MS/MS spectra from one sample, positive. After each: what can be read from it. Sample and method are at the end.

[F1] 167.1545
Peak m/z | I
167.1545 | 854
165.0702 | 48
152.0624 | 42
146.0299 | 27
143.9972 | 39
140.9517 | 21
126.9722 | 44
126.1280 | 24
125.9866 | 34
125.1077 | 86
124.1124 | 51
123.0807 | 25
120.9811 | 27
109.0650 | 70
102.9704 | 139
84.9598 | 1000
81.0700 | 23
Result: Best ion formula, uncertain: C10H19N2+. This spectrum alone may not be enough to confirm it. It comes off at 218 s.

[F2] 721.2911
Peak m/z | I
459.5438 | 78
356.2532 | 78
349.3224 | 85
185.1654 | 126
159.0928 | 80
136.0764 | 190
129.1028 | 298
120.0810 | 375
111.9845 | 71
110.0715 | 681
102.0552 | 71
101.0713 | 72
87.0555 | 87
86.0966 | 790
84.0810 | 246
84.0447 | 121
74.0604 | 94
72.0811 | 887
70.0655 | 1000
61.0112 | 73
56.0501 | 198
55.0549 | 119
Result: Low-mass fragments fit 136.0764 C8H10NO+, 129.1028 C6H13N2O+, 120.0810 C8H10N+, 110.0715 C5H8N3+, 102.0552 C4H8NO2+, 101.0713 C4H9N2O+, 87.0555 C3H7N2O+, 86.0966 C5H12N+, 84.0810 C5H10N+, 84.0447 C4H6NO+, 74.0604 C3H8NO+, 72.0811 C4H10N+, 70.0655 C4H8N+, 56.0501 C3H6N+. It comes off at 234 s.

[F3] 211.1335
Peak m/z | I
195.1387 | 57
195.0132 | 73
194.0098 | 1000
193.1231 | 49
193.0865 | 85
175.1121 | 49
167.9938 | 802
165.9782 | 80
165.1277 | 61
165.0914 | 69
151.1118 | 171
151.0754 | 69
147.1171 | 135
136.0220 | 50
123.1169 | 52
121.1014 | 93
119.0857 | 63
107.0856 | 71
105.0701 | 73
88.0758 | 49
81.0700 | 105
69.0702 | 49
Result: Best ion formula, uncertain: C12H19O3+. Much of the strong signal is not assigned to this ion. It comes off at 218 s.

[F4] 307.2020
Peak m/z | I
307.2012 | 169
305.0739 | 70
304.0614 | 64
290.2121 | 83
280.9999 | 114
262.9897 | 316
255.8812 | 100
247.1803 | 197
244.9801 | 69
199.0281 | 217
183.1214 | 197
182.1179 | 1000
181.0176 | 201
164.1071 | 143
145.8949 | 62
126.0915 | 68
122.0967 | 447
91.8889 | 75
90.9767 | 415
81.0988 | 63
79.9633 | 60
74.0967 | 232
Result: Likely formula C17H26N2O3 ([M+H]+, ion C17H27N2O3+). This scan alone may not settle the call. It comes off at 218 s.
Annotated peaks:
  74.0967 C4H12N+
  122.0967 C8H12N+
  126.0915 C7H12NO+
  164.1071 C10H14NO+
  182.1179 C10H16NO2+
  247.1803 C15H23N2O+ (loss of C2H4O2)
  307.2012 precursor

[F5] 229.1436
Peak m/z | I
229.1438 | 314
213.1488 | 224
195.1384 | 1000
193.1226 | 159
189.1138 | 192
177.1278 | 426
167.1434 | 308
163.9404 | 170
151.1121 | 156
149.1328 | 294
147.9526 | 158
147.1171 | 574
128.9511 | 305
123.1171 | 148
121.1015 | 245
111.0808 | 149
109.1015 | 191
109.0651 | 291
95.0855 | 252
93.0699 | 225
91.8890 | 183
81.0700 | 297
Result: Likely formula C12H20O4 ([M+H]+, ion C12H21O4+). It comes off at 219 s.
Annotated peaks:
  81.0700 C6H9+
  93.0699 C7H9+
  95.0855 C7H11+
  109.0651 C7H9O+
  109.1015 C8H13+
  111.0808 C7H11O+
  121.1015 C9H13+
  123.1171 C9H15+
  147.1171 C11H15+ (loss of CH6O4)
  149.1328 C11H17+ (loss of CH4O4)
  151.1121 C10H15O+ (loss of C2H6O3)
  167.1434 C11H19O+ (loss of CH2O3)
  193.1226 C12H17O2+ (loss of 2 H2O)
  229.1438 precursor

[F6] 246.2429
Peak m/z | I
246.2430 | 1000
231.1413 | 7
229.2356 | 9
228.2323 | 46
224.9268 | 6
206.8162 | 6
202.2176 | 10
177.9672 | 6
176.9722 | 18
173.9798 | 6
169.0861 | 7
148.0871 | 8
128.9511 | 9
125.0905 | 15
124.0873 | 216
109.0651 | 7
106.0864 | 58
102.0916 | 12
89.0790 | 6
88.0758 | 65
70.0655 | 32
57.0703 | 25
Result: Best ion formula, uncertain: C14H32NO2+. This scan alone may not settle the call. It comes off at 224 s.
Candidates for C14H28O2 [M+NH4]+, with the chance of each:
  Myristic acid, CCCCCCCCCCCCCC(=O)O: 0.25
  something else: 0.75
Annotated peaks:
  57.0703 C4H9+
  70.0655 C4H8N+
  88.0758 C4H10NO+
  102.0916 C5H12NO+
  106.0864 C4H12NO2+
  202.2176 C12H28NO+ (loss of C2H4O)
  228.2323 C14H30NO+ (loss of H2O)
  246.2430 precursor

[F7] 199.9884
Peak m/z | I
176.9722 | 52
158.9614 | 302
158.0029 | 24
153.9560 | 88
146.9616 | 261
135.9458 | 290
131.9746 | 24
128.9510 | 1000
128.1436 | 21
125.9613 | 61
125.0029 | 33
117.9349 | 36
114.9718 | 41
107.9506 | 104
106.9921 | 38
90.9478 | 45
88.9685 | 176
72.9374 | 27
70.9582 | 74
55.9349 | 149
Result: Reads as inorganic or metal-containing ion. It comes off at 237 s.

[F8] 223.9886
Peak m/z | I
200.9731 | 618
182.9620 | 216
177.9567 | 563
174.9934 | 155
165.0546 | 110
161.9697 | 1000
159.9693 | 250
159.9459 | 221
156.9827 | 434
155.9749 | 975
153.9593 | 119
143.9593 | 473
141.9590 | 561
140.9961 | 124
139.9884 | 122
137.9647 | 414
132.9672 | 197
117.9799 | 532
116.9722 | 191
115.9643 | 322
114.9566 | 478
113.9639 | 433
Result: Reads as inorganic or metal-containing ion. It comes off at 221 s.

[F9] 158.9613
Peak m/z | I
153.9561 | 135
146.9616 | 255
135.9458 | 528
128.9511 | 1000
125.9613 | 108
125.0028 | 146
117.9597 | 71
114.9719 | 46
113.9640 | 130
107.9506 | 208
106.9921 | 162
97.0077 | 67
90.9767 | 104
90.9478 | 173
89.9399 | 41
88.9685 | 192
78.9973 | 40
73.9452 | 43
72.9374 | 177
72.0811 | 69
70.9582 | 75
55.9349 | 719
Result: Reads as inorganic or metal-containing ion. It comes off at 229 s.

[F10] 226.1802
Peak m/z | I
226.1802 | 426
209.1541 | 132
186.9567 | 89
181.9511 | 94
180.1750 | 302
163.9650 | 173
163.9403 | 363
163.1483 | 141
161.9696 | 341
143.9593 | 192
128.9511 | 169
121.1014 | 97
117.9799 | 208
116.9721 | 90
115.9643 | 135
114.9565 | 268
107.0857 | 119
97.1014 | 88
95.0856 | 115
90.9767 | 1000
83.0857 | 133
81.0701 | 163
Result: Best ion formula, uncertain: C13H24NO2+. This scan alone may not settle the call. Much of the strong signal is not assigned to this ion. It comes off at 229 s.

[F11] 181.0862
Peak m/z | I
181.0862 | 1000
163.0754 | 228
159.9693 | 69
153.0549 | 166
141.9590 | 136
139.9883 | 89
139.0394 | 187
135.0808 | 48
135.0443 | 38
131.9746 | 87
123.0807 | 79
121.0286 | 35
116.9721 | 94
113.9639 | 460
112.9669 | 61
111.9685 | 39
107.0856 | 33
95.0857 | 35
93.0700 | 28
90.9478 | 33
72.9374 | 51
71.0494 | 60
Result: Likely formula C10H12O3 ([M+H]+, ion C10H13O3+). It comes off at 235 s.

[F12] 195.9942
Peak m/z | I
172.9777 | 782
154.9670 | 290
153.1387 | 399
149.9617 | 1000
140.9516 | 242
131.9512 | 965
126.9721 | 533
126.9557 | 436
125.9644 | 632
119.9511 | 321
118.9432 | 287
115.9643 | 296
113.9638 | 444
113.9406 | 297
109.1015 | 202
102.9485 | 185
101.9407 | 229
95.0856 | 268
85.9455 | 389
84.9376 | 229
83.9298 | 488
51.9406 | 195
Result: Reads as inorganic or metal-containing ion. It comes off at 237 s.

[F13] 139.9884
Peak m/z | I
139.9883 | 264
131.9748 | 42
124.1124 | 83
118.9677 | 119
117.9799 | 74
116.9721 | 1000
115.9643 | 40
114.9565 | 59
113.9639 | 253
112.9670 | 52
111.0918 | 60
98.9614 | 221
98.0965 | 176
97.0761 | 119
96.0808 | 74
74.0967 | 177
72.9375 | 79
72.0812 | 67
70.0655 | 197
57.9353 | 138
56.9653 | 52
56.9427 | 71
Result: Reads as inorganic or metal-containing ion. It comes off at 234 s.

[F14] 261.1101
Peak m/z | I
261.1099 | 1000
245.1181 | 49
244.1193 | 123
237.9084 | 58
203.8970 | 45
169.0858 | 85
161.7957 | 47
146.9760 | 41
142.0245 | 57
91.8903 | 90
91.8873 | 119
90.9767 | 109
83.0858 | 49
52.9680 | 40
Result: Composition C13H18NaO4+; not identified further. This ion alone may not settle the call. It comes off at 231 s.

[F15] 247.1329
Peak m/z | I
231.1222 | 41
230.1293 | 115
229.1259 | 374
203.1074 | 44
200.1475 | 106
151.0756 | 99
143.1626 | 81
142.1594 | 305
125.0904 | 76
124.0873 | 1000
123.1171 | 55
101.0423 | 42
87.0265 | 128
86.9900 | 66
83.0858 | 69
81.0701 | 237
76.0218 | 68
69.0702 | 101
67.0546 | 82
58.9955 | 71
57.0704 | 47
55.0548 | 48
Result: Best ion formula, uncertain: C15H19O3+. This ion alone may not settle the call. It comes off at 230 s.

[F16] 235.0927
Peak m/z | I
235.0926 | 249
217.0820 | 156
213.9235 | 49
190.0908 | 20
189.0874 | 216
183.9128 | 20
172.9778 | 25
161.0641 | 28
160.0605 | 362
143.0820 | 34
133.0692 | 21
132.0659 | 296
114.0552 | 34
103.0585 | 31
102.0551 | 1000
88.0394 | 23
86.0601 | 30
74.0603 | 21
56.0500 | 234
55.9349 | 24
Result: [M+H]+ of C8H14N2O6, probably Ethylenediaminetriacetic acid, O=C(O)CNCCN(CC(=O)O)CC(=O)O. Likely class: Carboxylic acids and derivatives. It comes off at 220 s.
Candidates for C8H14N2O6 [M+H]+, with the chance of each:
  Ethylenediaminetriacetic acid, O=C(O)CNCCN(CC(=O)O)CC(=O)O: 0.71
  something else: 0.29
Annotated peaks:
  56.0500 C3H6N+
  102.0551 C4H8NO2+ (*CCNCC(=O)O)
  132.0659 C5H10NO3+
  160.0605 C6H10NO4+ (*CCN(CC(=O)O)CC(=O)O)
  189.0874 C7H13N2O4+ (loss of CH2O2)
  217.0820 C8H13N2O5+ (loss of H2O)
  235.0926 precursor

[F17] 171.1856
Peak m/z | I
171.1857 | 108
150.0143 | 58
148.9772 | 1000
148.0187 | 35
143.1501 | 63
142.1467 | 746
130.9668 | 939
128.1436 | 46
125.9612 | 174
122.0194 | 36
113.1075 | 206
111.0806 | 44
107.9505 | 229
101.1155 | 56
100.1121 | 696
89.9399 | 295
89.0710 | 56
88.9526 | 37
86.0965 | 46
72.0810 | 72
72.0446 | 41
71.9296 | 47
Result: Composition C10H23N2+; not identified further. This scan alone may not settle the call. Much of the strong signal is not assigned to this ion. It comes off at 227 s.

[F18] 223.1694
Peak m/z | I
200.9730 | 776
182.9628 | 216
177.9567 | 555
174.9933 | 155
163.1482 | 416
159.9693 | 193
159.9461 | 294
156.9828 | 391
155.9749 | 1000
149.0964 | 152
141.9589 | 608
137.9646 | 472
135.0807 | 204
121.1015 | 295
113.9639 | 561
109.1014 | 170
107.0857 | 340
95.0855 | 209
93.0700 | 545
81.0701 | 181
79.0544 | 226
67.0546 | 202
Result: Best ion formula, uncertain: C14H23O2+. Much of the strong signal is not assigned to this ion. It comes off at 220 s.

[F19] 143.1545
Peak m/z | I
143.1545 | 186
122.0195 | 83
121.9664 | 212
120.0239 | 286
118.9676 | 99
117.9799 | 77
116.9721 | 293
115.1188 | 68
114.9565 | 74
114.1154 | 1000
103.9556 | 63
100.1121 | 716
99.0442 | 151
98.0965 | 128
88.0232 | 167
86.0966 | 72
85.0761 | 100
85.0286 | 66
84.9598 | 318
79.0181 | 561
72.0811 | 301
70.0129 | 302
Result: Likely formula C8H18N2 ([M+H]+, ion C8H19N2+). It comes off at 238 s.

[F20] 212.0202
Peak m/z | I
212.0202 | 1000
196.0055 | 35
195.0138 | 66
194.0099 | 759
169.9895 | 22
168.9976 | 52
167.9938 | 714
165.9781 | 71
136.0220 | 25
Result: [M+H]+ of C9H9NOS2, probably 2-(1,3-benzothiazol-2-ylsulfanyl)ethanol, OCCSc1nc2ccccc2s1. Likely class: Benzothiazoles. It comes off at 220 s.
Candidates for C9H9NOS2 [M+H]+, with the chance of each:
  2-(1,3-benzothiazol-2-ylsulfanyl)ethanol, OCCSc1nc2ccccc2s1: 0.79
  something else: 0.21
Annotated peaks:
  165.9781 C7H4NS2+ (loss of C2H6O)
  167.9938 C7H6NS2+ (loss of C2H4O)
  194.0099 C9H8NS2+ (loss of H2O)
  212.0202 precursor

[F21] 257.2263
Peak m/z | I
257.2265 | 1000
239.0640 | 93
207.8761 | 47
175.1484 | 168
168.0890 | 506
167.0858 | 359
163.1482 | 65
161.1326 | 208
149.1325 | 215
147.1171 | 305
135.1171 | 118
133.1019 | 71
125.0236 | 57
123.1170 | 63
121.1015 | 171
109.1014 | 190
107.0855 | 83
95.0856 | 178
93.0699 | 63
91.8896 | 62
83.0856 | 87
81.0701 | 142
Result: Best ion formula, uncertain: C19H29+. It comes off at 236 s.
Candidates, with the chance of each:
  Androstenol, CC12C=CCC1C1CCC3CC(O)CCC3(C)C1CC2 as [M+H-H2O]+: 0.13
  Androstane-3,17-diol, CC12CCC3C(CCC4CC(O)CCC43C)C1CCC2O as [M+H-2H2O]+: 0.11
  CC12CCC3C(CCC4(O)CCCCC34C)C1CCC2O as [M+H-2H2O]+: 0.04
  CC12CCCCC1=CCC1C2CCC2(C)C(O)CCC12 as [M+H-H2O]+: 0.04
  something else: 0.68
Annotated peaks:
  81.0701 C6H9+
  83.0856 C6H11+
  93.0699 C7H9+
  95.0856 C7H11+
  107.0855 C8H11+
  109.1014 C8H13+
  121.1015 C9H13+
  123.1170 C9H15+
  133.1019 C10H13+
  135.1171 C10H15+
  147.1171 C11H15+
  149.1325 C11H17+
  161.1326 C12H17+ (loss of C7H12)
  163.1482 C12H19+ (loss of C7H10)
  175.1484 C13H19+ (loss of C6H10)
  257.2265 precursor

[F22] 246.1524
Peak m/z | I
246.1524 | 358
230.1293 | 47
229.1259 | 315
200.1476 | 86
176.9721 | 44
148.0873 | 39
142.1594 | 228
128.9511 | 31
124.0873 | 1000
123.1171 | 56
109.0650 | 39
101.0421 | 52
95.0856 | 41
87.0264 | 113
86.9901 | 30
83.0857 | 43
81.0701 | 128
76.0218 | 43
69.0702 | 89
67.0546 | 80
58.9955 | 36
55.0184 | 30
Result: Composition C12H24NO2S+; not identified further. It comes off at 230 s.

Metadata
Sample origin: Homo sapiens
MS platform: Q Exactive
Study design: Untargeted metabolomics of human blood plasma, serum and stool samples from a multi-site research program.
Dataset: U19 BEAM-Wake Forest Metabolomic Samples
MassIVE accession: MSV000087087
